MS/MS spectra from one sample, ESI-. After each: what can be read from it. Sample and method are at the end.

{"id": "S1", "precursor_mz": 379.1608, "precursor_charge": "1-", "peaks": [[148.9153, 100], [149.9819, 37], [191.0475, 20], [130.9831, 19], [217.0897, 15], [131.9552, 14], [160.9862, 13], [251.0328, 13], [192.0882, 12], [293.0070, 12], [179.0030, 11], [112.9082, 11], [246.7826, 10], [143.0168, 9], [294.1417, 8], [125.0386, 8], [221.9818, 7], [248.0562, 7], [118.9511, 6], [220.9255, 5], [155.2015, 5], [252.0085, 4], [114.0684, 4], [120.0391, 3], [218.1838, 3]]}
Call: Ion formula C16H27O10-; adduct and structure open. This ion alone may not settle the call. Some main peaks are unassigned, so the spectrum may be mixed. Observed at 36.5 min. Collision energy 35.

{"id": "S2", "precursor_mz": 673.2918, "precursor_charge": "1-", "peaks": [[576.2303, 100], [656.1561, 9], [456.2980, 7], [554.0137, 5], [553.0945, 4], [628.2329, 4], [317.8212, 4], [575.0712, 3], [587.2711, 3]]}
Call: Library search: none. Candidate ion formulas, none certain: C41H41N2O7- (score 0.16, explains 39%). Observed at 36.5 min. Collision energy 35.

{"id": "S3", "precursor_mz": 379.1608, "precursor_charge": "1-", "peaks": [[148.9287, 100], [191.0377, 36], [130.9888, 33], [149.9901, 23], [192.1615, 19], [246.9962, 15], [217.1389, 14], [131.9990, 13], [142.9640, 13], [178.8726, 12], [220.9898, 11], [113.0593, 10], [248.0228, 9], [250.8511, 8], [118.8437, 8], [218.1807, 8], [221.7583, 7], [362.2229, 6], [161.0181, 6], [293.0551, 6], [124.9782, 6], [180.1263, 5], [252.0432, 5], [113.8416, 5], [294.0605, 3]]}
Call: Best ion formula, uncertain: C16H27O10-. This ion alone may not settle the call. Some main peaks are unassigned, so the spectrum may be mixed. Observed at 36.6 min. Collision energy 35.

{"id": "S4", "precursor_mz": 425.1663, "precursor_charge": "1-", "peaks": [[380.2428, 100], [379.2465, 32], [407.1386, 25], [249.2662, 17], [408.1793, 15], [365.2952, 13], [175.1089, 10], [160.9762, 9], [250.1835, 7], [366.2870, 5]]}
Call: Ion formula C17H29O12-; adduct and structure open. A better scan would help confirm this. Some main peaks are unassigned, so the spectrum may be mixed. Observed at 36.6 min. Collision energy 35.

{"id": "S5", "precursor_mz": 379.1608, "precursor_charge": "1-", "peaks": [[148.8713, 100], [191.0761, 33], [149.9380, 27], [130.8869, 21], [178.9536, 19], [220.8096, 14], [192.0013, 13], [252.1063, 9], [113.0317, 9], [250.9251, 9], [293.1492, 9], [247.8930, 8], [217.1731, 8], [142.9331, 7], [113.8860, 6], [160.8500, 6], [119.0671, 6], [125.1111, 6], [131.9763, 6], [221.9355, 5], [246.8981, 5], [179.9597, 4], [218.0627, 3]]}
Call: Ion formula C16H27O10-; adduct and structure open. This ion alone may not settle the call. Some main peaks are unassigned, so the spectrum may be mixed. Observed at 36.6 min. Collision energy 35.

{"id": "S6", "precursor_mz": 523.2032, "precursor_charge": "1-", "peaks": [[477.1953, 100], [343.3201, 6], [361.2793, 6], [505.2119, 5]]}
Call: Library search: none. Candidate ion formulas, none certain: C35H27N2O3- (score 0.44, explains 41%). Observed at 36.6 min. Collision energy 35.

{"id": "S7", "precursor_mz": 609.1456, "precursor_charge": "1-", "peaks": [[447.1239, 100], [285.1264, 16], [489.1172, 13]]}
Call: Ion formula C27H29O16-; adduct and structure open. A better scan would help confirm this. Some main peaks are unassigned, so the spectrum may be mixed. Observed at 36.7 min. Collision energy 35.

{"id": "S8", "precursor_mz": 609.1454, "precursor_charge": "1-", "peaks": [[447.1675, 100, "C23H27O9- loss of C4H2O7"], [285.0838, 17, "C9H17O10-"], [489.1797, 13]]}
Call: Ion formula C27H29O16-; adduct and structure open. A better scan would help confirm this. Observed at 36.7 min. Collision energy 35.

{"id": "S9", "precursor_mz": 609.1454, "precursor_charge": "1-", "peaks": [[448.1221, 100, "C18H24O13-•"], [447.1564, 35], [490.1691, 15], [286.1510, 12], [285.0873, 11], [489.2214, 4]]}
Call: Ion formula C27H29O16-; adduct and structure open. A better scan would help confirm this. Observed at 36.8 min. Collision energy 35.

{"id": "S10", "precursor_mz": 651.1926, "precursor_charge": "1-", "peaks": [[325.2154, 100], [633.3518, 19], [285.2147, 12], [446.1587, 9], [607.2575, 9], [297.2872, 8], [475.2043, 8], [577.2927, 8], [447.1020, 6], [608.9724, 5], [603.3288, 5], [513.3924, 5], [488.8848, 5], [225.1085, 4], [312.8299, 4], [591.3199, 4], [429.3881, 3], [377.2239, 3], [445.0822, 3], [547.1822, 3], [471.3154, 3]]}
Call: Best ion formula, uncertain: C30H35O16-. A better scan would help confirm this. Observed at 36.8 min. Collision energy 35.

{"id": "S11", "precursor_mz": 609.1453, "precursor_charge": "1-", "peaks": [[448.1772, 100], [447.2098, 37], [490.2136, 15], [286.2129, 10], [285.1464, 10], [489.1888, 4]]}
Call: Ion formula C27H29O16-; adduct and structure open. A better scan would help confirm this. Observed at 36.8 min. Collision energy 35.

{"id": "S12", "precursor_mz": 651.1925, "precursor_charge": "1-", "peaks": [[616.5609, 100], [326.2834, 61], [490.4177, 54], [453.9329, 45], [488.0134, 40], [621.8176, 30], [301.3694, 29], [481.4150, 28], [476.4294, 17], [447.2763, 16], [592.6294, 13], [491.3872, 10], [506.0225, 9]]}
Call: Best ion formula, uncertain: C30H35O16-. A better scan would help confirm this. Some main peaks are unassigned, so the spectrum may be mixed. Observed at 36.8 min. Collision energy 35.

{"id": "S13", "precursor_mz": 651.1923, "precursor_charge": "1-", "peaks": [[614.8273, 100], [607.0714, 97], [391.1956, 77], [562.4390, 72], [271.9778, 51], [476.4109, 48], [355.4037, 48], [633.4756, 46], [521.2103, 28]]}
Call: Best ion formula, uncertain: C30H35O16-. A better scan would help confirm this. Some main peaks are unassigned, so the spectrum may be mixed. Observed at 36.9 min. Collision energy 35.

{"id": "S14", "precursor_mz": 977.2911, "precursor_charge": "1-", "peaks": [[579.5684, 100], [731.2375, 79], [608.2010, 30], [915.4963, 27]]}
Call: Best ion formula, uncertain: C45H53O24-. A better scan would help confirm this. Some main peaks are unassigned, so the spectrum may be mixed. Observed at 36.9 min. Collision energy 35.

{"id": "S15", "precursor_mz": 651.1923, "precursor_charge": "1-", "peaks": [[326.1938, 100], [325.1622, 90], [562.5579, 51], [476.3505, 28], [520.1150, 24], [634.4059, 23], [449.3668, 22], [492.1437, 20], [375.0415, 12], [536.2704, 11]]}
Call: Best ion formula, uncertain: C30H35O16-. A better scan would help confirm this. Observed at 36.9 min. Collision energy 35.

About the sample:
Listed for the study as a whole: Petroselinum crispum, blank sample
Instrument: LTQ-FT (Thermo Fisher Scientific)
Run details: organism: Petroselinum crispum; cultivar: Paramount; treatment: greenhouse grown
Dataset: LC-MS analysis of parsley
